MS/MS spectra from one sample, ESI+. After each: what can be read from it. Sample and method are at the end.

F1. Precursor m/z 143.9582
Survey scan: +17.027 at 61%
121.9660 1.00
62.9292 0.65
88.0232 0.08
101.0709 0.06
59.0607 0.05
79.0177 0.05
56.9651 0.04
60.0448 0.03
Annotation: No formula scored well. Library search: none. Observed at 15.0 min. Energy setting: 40.

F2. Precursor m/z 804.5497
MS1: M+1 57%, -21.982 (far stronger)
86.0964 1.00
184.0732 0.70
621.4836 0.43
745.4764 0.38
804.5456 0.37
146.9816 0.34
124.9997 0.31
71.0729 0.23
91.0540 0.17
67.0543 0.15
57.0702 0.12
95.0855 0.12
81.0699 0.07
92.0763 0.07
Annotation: A weak lead: PC 36:4, C44H80NO8P, [M+Na]+. This scan alone may not settle the call. (p = 0.56). Observed at 14.8 min. Energy setting: 40.
Peak formulas, by exact mass: 804.5456 C44H80NNaO8P+ precursor | 745.4764 C41H71NaO8P+ (C3H9N lost) | 146.9816 C2H5NaO4P+ | 95.0855 C7H11+ | 91.0540 C7H7+ | 86.0964 C5H12N+ | 81.0699 C6H9+ | 67.0543 C5H7+ | 57.0702 C4H9+

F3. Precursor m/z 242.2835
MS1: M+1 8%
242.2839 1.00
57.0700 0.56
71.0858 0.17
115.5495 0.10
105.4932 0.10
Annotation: Ion formula C16H36N+; adduct and structure open. (p = 1.00). Observed at 13.6 min. Energy setting: 40.
Peak formulas, by exact mass: 242.2839 C16H36N+ precursor | 71.0858 C5H11+ (C11H25N lost) | 57.0700 C4H9+ (C12H27N lost)

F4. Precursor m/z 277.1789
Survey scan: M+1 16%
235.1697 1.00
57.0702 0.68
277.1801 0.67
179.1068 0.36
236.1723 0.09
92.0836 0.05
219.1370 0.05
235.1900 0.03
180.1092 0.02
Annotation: [M+H]+ of C17H24O3; a weak lead is (2,6-ditert-butyl-4-formylphenyl) acetate, CC(=O)Oc1c(C(C)(C)C)cc(C=O)cc1C(C)(C)C or something close to it. (p = 0.51). Observed at 14.5 min. Energy setting: 40.
Peak formulas, by exact mass: 277.1801 C17H25O3+ precursor | 235.1697 C15H23O2+ (C2H2O lost) | 219.1370 C14H19O2+ (C3H6O lost) | 179.1068 C11H15O2+ (C6H10O lost) | 57.0702 C4H9+
Candidates for C17H24O3 [M+H]+, with the chance of each: (2,6-ditert-butyl-4-formylphenyl) acetate, CC(=O)Oc1c(C(C)(C)C)cc(C=O)cc1C(C)(C)C, p=0.21 | (2,4-ditert-butyl-6-formylphenyl) acetate, CC(=O)Oc1c(C=O)cc(C(C)(C)C)cc1C(C)(C)C, p=0.05 | (3,6-ditert-butyl-2-formylphenyl) acetate, CC(=O)Oc1c(C(C)(C)C)ccc(C(C)(C)C)c1C=O, p=0.03 | CC(=O)OC=C1C=C(C(C)(C)C)C(=O)C(C(C)(C)C)=C1, p=0.03 | not listed, p=0.68

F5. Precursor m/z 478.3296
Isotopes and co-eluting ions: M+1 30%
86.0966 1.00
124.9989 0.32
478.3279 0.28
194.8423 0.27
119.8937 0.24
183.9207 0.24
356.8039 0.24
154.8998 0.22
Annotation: Best ion formula, uncertain: C24H49NO6P+. Class: Glycerophospholipids. This scan alone may not settle the call. (p = 0.80). Observed at 14.2 min. Energy setting: 40.
Peak formulas, by exact mass: 478.3279 C24H49NO6P+ precursor | 124.9989 C2H6O4P+ | 86.0966 C5H12N+

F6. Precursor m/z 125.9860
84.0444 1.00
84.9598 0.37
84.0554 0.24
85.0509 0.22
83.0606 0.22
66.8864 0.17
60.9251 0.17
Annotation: No formula scored well. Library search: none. The spectrum may be mixed. Observed at 13.6 min. Energy setting: 40.

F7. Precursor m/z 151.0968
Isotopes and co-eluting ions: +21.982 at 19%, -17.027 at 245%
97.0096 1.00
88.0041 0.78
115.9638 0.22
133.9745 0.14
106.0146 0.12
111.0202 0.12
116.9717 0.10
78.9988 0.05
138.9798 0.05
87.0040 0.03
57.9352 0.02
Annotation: Ion formula C6H15O4+; adduct and structure open. Some main peaks are unassigned, so the spectrum may be mixed. Observed at 14.1 min. Energy setting: 40.

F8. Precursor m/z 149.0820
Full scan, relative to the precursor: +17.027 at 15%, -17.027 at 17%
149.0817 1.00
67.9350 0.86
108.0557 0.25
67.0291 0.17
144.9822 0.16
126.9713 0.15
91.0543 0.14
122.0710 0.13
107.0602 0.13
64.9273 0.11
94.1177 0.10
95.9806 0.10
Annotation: Best ion formula, uncertain: C7H9N4+. The call may need more than this one scan. Observed at 14.6 min. Energy setting: 40.

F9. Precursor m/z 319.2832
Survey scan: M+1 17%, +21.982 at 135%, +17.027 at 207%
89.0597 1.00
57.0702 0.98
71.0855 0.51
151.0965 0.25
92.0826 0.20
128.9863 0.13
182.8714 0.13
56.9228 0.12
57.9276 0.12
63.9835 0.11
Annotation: [M+H]+ of C18H38O4; probably Triethylene Glycol Monododecyl Ether, CCCCCCCCCCCCOCCOCCOCCO or a near isomer. Class: Organooxygen compounds. (p = 0.73). Observed at 14.8 min. Energy setting: 40.
Peak formulas, by exact mass: 151.0965 C6H15O4+ (C12H24 lost) | 71.0855 C5H11+ | 57.0702 C4H9+
Candidates for C18H38O4 [M+H]+, with the chance of each: Triethylene Glycol Monododecyl Ether, CCCCCCCCCCCCOCCOCCOCCO, p=0.73 | not listed, p=0.27

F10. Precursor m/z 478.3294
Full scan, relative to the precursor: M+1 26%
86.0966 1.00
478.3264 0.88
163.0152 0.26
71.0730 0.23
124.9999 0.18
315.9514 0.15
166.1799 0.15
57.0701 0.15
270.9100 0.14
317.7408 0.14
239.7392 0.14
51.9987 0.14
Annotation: Best ion formula, uncertain: C24H49NO6P+. (p = 0.77). Observed at 15.2 min. Energy setting: 40.
Peak formulas, by exact mass: 478.3264 C24H49NO6P+ precursor | 163.0152 C5H8O4P+ | 124.9999 C2H6O4P+ | 86.0966 C5H12N+ | 57.0701 C4H9+

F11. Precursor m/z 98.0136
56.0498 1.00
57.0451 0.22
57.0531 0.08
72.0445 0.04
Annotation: No formula scored well. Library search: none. The spectrum may be mixed. Observed at 14.1 min. Energy setting: 40.

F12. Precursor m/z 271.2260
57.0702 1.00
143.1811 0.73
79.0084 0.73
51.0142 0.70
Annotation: Best ion formula, uncertain: C16H31O3+. Some main peaks are unassigned, so the spectrum may be mixed. Observed at 14.0 min. Energy setting: 40.

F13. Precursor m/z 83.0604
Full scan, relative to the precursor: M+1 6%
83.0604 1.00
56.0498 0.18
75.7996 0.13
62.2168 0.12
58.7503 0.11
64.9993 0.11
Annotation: Ion formula C4H7N2+; adduct and structure open. This scan alone may not settle the call. Observed at 13.7 min. Energy setting: 40.

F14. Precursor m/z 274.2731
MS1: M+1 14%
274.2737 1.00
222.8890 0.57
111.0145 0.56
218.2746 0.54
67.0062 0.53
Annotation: Best ion formula, uncertain: C16H36NO2+. Some main peaks are unassigned, so the spectrum may be mixed. Observed at 13.0 min. Energy setting: 40.

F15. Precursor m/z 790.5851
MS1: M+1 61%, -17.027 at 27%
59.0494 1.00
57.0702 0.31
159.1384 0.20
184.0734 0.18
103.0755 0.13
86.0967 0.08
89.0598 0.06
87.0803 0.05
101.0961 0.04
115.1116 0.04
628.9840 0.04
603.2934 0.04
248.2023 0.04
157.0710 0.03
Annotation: No formula scored well. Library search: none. Observed at 12.7 min. Energy setting: 40.

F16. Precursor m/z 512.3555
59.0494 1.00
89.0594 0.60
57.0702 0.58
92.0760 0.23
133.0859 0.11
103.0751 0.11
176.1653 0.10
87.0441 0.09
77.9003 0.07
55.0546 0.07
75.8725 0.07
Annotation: Formula candidates: C28H50NO7+, score 0.41. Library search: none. The spectrum may be mixed. Observed at 12.0 min. Energy setting: 40.

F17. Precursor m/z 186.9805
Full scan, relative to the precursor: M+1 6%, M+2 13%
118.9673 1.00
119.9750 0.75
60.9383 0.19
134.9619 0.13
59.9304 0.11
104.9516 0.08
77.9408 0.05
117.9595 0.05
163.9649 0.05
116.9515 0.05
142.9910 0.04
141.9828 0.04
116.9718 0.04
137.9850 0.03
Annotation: Likely inorganic or metal-containing ion. (p = 0.80). Observed at 13.2 min. Energy setting: 40.

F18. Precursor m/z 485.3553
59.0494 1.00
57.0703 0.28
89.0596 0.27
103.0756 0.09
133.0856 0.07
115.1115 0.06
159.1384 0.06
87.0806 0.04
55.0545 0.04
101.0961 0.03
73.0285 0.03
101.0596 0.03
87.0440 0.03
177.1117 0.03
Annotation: No formula scored well. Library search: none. The spectrum may be mixed. Observed at 12.2 min. Energy setting: 40.

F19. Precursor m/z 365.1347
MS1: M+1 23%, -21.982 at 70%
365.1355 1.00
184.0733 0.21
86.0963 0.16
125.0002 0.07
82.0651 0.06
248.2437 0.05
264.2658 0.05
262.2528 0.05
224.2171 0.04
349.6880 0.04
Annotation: No formula scored well. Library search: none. Observed at 14.6 min. Energy setting: 40.

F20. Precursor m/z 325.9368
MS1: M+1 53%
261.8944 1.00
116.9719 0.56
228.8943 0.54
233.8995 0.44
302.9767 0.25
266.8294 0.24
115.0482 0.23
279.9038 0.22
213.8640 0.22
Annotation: Likely inorganic or metal-containing ion. (p = 0.65). Observed at 13.3 min. Energy setting: 40.

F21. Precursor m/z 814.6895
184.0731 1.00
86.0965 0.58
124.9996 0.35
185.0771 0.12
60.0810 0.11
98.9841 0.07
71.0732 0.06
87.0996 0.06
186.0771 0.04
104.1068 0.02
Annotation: No formula scored well. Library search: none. The spectrum may be mixed. Observed at 15.2 min. Energy setting: 40.

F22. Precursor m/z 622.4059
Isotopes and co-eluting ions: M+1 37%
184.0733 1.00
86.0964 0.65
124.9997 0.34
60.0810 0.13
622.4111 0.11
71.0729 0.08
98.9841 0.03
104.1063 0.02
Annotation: Probably PC 23:1;O, C31H60NO9P, as [M+H]+. (p = 0.79). Observed at 15.4 min. Energy setting: 40.
Peak formulas, by exact mass: 622.4111 C31H61NO9P+ precursor | 184.0733 C5H15NO4P+ | 124.9997 C2H6O4P+ | 86.0964 C5H12N+ | 60.0810 C3H10N+

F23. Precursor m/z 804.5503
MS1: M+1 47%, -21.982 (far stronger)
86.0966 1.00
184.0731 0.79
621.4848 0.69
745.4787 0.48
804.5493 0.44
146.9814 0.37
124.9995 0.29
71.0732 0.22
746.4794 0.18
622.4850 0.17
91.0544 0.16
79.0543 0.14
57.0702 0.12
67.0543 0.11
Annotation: A weak lead: PC 36:4, C44H80NO8P, [M+Na]+. This scan alone may not settle the call. (p = 0.55). Observed at 15.4 min. Energy setting: 40.
Peak formulas, by exact mass: 804.5493 C44H80NNaO8P+ precursor | 745.4787 C41H71NaO8P+ (C3H9N lost) | 146.9814 C2H5NaO4P+ | 91.0544 C7H7+ | 86.0966 C5H12N+ | 79.0543 C6H7+ | 67.0543 C5H7+ | 57.0702 C4H9+

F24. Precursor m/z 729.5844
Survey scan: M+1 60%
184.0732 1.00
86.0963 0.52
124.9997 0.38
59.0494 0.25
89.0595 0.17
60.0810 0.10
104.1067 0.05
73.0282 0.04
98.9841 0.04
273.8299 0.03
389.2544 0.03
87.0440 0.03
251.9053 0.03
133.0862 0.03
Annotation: No formula scored well. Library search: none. Observed at 14.3 min. Energy setting: 40.

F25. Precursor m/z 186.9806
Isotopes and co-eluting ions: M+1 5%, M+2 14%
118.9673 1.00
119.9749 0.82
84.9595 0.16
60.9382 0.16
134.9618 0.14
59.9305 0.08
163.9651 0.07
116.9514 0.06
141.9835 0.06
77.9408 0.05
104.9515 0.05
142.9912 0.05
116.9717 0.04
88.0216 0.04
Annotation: Likely inorganic or metal-containing ion. (p = 0.80). Observed at 12.3 min. Energy setting: 40.

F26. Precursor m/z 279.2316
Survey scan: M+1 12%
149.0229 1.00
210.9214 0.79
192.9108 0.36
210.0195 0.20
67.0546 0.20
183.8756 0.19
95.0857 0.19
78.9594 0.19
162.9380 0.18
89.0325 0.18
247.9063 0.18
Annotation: Ion formula C18H31O2+; adduct and structure open. This scan alone may not settle the call. Some main peaks are unassigned, so the spectrum may be mixed. Observed at 13.6 min. Energy setting: 40.

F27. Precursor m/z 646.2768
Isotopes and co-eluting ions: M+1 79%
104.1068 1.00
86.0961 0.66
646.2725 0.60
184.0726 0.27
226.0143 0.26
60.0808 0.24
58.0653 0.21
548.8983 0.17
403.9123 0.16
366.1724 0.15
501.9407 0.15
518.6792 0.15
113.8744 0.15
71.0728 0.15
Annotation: No formula scored well. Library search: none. Observed at 14.7 min. Energy setting: 40.

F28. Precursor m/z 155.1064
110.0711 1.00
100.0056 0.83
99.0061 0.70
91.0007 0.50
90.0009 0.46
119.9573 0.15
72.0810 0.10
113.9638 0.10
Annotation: Best ion formula, uncertain: C9H15O2+. Some main peaks are unassigned, so the spectrum may be mixed. The spectrum may be mixed. Observed at 15.5 min. Energy setting: 40.

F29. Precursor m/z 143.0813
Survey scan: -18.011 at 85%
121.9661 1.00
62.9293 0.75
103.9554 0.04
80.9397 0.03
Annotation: Best ion formula, uncertain: C6H11N2O2+. Some main peaks are unassigned, so the spectrum may be mixed. Observed at 14.9 min. Energy setting: 40.

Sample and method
Sample origin: Canis lupus familiaris
MS platform: Thermo Q Exactive Orbitrap
Sample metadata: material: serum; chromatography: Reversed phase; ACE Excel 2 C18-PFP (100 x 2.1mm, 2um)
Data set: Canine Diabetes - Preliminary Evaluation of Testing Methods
